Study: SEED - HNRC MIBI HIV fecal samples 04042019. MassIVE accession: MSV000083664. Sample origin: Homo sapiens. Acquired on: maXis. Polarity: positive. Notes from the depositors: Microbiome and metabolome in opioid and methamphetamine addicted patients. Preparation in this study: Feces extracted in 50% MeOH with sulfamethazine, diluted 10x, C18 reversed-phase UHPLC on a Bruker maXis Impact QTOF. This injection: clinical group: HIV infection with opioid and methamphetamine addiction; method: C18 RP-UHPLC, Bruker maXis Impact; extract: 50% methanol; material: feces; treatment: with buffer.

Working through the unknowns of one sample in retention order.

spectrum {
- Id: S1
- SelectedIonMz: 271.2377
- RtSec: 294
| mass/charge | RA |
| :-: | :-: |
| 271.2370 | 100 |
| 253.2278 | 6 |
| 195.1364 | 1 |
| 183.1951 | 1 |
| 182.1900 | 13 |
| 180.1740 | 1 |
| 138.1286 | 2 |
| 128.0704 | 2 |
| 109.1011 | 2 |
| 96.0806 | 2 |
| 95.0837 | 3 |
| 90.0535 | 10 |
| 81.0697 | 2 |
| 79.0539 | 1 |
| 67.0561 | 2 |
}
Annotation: Ion formula probably C15H31N2O2+. This scan alone may not settle the call.

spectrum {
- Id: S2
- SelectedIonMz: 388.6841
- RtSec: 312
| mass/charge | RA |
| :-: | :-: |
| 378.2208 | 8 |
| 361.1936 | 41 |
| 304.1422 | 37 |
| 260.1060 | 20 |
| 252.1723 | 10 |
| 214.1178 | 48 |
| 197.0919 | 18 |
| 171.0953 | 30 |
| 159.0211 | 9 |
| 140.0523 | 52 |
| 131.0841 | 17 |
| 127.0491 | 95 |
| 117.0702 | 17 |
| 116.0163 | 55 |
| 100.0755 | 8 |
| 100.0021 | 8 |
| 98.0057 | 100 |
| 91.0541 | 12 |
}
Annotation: Fragments with one fitting formula: 100.0755 C5H10NO+, 100.0021 C3H2NO3+, 91.0541 C7H7+. No confident formula. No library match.

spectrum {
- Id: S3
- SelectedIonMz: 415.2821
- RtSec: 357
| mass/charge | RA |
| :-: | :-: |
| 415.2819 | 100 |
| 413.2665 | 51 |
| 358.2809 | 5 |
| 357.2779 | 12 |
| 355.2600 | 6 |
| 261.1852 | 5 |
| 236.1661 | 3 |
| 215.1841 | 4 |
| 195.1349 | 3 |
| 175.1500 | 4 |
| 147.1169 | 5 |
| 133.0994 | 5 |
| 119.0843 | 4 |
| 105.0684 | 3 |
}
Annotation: The ion is C24H40NaO4+.

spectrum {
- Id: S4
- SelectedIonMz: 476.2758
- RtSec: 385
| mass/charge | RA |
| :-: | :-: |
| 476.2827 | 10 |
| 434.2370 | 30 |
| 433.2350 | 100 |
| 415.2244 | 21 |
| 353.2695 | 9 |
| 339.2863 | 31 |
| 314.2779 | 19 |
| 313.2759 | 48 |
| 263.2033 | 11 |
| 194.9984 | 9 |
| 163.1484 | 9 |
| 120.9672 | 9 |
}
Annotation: Ion formula probably C21H44NNaO7P+. This scan alone may not settle the call.

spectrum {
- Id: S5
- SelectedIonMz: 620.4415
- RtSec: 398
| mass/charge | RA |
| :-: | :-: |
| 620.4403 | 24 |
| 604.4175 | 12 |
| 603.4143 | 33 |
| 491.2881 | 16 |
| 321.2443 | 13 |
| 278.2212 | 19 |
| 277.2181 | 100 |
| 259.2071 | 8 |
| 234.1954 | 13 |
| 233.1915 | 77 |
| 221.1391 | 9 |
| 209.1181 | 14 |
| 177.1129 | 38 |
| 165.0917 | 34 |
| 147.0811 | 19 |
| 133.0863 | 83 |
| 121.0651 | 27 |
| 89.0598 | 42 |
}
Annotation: Fragments with one fitting formula: 89.0598 C4H9O2+. Possible markers: 89.0598 (polyethylene glycol unit). No confident formula. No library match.

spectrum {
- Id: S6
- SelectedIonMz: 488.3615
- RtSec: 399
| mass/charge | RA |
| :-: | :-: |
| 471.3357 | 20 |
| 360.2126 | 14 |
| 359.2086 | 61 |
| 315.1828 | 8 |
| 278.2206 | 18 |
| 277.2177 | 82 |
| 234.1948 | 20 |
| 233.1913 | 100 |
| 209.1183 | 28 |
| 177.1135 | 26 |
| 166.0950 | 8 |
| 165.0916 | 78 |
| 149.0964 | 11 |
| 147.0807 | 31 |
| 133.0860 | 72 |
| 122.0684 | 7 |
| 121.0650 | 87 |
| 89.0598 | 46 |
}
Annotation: Fragments with one fitting formula: 133.0860 C6H13O3+, 89.0598 C4H9O2+. Possible markers: 133.0860 (polyethylene glycol unit), 89.0598 (polyethylene glycol unit). No confident formula. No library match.

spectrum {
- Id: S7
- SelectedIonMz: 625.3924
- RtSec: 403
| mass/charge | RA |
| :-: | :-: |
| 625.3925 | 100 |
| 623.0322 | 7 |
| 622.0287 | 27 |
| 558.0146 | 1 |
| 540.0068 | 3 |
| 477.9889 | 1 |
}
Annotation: The ion is C32H58NaO10+. Another ion of the same compound would help confirm this.

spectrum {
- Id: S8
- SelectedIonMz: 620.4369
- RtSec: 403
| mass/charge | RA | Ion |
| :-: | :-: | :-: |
| 620.4357 | 25 | C32H62NO10+ (precursor) |
| 603.4108 | 32 |  |
| 558.0167 | 33 |  |
| 540.0058 | 87 |  |
| 491.2860 | 20 |  |
| 477.9871 | 29 |  |
| 475.9942 | 18 |  |
| 278.2202 | 19 |  |
| 277.2157 | 99 | C18H29O2+ |
| 233.1898 | 65 | C16H25O+ |
| 209.1173 | 18 | C12H17O3+ |
| 177.1117 | 45 | C8H17O4+ |
| 165.0906 | 40 | C10H13O2+ |
| 149.0955 | 19 | C10H13O+ |
| 147.0801 | 25 | C10H11O+ |
| 133.0852 | 100 | C6H13O3+ |
| 121.0640 | 38 | C8H9O+ |
| 89.0594 | 63 | C4H9O2+ |
}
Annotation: Tentatively Igepal CA, CC(C)(C)CC(C)(C)c1ccc(OCCOCCOCCOCCOCCOCCOCCOCCOCCO)cc1 (C32H58O10, [M+NH4]+). Class: Benzene and substituted derivatives.
Chance of each structure for C32H58O10 [M+NH4]+: Igepal CA, CC(C)(C)CC(C)(C)c1ccc(OCCOCCOCCOCCOCCOCCOCCOCCOCCO)cc1: 0.51; CCCCCCCCc1ccc(OCCOCCOCCOCCOCCOCCOCCOCCOCCO)cc1: 0.13; CC(C)CCCCCc1ccc(OCCOCCOCCOCCOCCOCCOCCOCCOCCO)cc1: 0.04; other: 0.32

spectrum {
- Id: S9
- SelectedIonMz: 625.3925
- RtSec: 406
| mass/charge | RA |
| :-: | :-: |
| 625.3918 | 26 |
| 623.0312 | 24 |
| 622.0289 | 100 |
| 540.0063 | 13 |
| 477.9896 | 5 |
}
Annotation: The ion is C32H58NaO10+. Another ion of the same compound would help confirm this. Much of the strong signal is not assigned to this ion.

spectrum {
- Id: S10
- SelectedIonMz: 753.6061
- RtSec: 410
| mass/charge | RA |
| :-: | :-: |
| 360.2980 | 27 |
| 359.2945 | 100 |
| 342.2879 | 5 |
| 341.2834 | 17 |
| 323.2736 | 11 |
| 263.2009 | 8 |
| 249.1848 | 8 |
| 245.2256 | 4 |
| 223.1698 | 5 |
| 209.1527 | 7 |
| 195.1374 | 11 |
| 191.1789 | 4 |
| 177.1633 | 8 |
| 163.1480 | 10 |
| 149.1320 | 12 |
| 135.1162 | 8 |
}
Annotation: The ion is C48H81O6+.

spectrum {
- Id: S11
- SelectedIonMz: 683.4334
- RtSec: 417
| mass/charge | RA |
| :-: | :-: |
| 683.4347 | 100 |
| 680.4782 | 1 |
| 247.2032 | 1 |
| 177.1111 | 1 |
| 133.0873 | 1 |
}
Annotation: Ion formula probably C35H64NaO11+. Another ion of the same compound would help confirm this.

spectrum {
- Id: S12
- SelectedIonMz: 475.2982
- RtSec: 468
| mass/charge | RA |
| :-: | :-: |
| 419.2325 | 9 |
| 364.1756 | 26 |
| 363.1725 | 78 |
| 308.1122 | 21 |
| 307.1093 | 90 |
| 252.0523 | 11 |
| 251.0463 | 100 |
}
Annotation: Likely formula C28H43O4P ([M+H]+, ion C28H44O4P+).

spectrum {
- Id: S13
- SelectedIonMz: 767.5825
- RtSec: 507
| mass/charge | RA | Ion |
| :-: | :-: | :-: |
| 730.5408 | 5 |  |
| 358.2838 | 28 |  |
| 357.2786 | 100 | C24H37O2+ |
| 355.2622 | 11 | C24H35O2+ |
| 354.0778 | 4 |  |
| 339.2689 | 7 |  |
| 337.2543 | 5 |  |
| 309.2582 | 5 |  |
| 261.1651 | 4 |  |
| 247.1696 | 4 |  |
| 229.1953 | 8 |  |
| 133.0866 | 10 |  |
}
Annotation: [M+H]+ of C48H78O7; a weak lead is CC(CCC(=O)OC1CCC2(C)C(CCC3C2CC(O)C2(C)C(C(C)CCC(=O)O)CCC32)C1)C1CCC2C3CCC4CC(O)CCC4(C)C3CC(O)C12C or something close to it. Class: Steroids and steroid derivatives.
Chance of each structure for C48H78O7 [M+H]+: CC(CCC(=O)OC1CCC2(C)C(C1)CC(O)C1C2CCC2(C)C(C(C)CCC(=O)O)CCC12)C1CCC2C3C(O)CC4CC(O)CCC4(C)C3CCC12C: 0.12; CC(CCC(=O)OC1CCC2(C)C(CCC3C2CC(O)C2(C)C(C(C)CCC(=O)O)CCC32)C1)C1CCC2C3CCC4CC(O)CCC4(C)C3CC(O)C12C: 0.08; CC(CCC(=O)O)C1CCC2C3C(O)CC4CC(OC(=O)CCC(C)C5CCC6C7CCC8CC(O)CCC8(C)C7CC(O)C56C)CCC4(C)C3CCC12C: 0.03; CC(CCC(=O)OC1CCC2(C)C(C1)CC(O)C1C2CCC2(C)C(C(C)CCC(=O)O)CCC12)C1CCC2C3CC(O)C4CC(O)CCC4(C)C3CCC12C: 0.03; CC(CCC(=O)OC1CC2CC(O)CCC2(C)C2CCC3(C)C(C(C)CCC(=O)O)CCC3C12)C1CCC2C3C(O)CC4CC(O)CCC4(C)C3CCC12C: 0.03; other: 0.71

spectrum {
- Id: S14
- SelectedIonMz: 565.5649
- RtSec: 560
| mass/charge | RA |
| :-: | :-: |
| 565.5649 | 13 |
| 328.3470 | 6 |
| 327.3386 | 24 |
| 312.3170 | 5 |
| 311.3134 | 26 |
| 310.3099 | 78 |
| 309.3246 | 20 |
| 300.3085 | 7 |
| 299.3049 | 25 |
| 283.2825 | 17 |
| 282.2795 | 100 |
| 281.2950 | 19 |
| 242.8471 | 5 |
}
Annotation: Ion formula probably C36H73N2O2+. This spectrum alone may not be enough to confirm it.

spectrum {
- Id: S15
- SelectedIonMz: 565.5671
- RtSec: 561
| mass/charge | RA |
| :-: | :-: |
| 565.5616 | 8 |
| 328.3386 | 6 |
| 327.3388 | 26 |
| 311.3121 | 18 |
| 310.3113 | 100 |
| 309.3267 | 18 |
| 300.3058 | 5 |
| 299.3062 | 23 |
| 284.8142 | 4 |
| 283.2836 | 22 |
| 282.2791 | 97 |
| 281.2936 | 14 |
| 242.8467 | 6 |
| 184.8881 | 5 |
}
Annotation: Ion formula probably C36H73N2O2+. This spectrum alone may not be enough to confirm it.

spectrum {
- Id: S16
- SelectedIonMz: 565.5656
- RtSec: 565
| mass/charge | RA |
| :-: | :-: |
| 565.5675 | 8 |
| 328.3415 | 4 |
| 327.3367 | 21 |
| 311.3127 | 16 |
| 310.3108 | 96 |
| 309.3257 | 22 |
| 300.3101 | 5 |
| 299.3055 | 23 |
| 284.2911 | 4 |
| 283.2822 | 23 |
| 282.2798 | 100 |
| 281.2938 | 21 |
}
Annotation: The ion is C36H73N2O2+.

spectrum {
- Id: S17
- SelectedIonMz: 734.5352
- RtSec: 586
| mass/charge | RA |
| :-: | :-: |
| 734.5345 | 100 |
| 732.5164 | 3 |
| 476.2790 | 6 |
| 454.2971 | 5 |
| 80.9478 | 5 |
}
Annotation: Ion formula probably C44H73NNaO6+. This scan alone may not settle the call.

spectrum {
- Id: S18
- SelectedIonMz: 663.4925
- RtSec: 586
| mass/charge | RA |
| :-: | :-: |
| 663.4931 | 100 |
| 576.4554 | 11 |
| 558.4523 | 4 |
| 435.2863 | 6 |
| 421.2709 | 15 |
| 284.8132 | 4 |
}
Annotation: Ion formula probably C36H68N2NaO7+.

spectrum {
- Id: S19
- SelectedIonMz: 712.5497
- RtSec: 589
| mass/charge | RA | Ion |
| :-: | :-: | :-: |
| 710.5349 | 18 |  |
| 709.1719 | 6 |  |
| 454.2941 | 8 | C28H40NO4+ |
| 415.3007 | 23 |  |
| 414.2994 | 100 | C26H40NO3+ |
| 340.2744 | 8 |  |
| 339.2677 | 37 | C24H35O+ |
| 321.2597 | 16 |  |
| 243.2103 | 7 | C18H27+ |
| 229.1601 | 8 |  |
| 215.1760 | 7 |  |
| 211.1462 | 6 |  |
| 201.1626 | 7 | C15H21+ |
| 198.8599 | 5 |  |
| 175.1490 | 10 |  |
| 159.1159 | 6 | C12H15+ |
| 145.1013 | 6 | C11H13+ |
| 76.0395 | 5 | C2H6NO2+ |
}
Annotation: [M+H]+ of C44H73NO6; a weak lead is CCCCCC=CCC=CCCCCCCCC(=O)OC1CCC2(C)C(CCC3C2CC(O)C2(C)C(C(C)CCC(=O)NCC(=O)O)CCC32)C1 or something close to it. Class: Steroids and steroid derivatives.
Chance of each structure for C44H73NO6 [M+H]+: CCCCCC=CCC=CCCCCCCCC(=O)OC1CCC2(C)C(CCC3C2CC(O)C2(C)C(C(C)CCC(=O)NCC(=O)O)CCC32)C1: 0.56; other: 0.44

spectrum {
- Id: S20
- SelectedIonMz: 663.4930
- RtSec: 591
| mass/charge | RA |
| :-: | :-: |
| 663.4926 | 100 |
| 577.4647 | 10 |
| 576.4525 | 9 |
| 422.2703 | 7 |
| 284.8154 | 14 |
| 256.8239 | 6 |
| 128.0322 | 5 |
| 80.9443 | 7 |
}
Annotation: The ion is C36H68N2NaO7+. This scan alone may not settle the call.

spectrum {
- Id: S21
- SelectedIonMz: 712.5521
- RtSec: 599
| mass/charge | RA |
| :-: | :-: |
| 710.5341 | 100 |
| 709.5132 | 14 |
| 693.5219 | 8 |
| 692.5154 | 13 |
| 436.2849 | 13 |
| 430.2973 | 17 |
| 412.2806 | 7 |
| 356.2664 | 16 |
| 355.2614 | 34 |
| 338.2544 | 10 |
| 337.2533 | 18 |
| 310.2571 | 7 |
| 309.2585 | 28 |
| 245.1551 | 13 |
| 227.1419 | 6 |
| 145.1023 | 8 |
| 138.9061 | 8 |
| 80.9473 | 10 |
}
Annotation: The ion is C44H74NO6+. This scan alone may not settle the call.

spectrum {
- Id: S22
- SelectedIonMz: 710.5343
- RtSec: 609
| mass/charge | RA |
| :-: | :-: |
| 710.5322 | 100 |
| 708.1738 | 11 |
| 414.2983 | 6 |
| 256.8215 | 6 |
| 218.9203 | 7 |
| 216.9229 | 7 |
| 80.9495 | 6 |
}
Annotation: Ion formula probably C44H72NO6+. This scan alone may not settle the call.

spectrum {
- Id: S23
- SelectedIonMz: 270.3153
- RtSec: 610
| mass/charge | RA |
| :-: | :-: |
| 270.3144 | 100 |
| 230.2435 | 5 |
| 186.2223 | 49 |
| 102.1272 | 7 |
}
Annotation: The ion is C18H40N+.

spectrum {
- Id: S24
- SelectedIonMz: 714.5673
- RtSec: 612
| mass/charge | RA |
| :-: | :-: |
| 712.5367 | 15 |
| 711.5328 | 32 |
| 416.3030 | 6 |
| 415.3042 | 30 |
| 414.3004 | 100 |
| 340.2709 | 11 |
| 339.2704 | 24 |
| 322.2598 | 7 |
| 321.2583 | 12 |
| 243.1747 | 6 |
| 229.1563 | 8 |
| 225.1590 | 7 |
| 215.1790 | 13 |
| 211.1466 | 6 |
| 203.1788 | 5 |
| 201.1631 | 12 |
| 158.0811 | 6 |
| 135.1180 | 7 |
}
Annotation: The ion is C44H76NO6+. This scan alone may not settle the call.

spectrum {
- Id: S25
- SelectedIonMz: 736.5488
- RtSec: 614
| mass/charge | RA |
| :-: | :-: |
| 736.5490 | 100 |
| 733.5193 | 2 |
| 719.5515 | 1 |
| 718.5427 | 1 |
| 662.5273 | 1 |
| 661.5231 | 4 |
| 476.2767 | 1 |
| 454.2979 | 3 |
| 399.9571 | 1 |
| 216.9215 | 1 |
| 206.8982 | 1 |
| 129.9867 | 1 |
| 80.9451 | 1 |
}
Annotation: Ion formula probably C44H75NNaO6+.
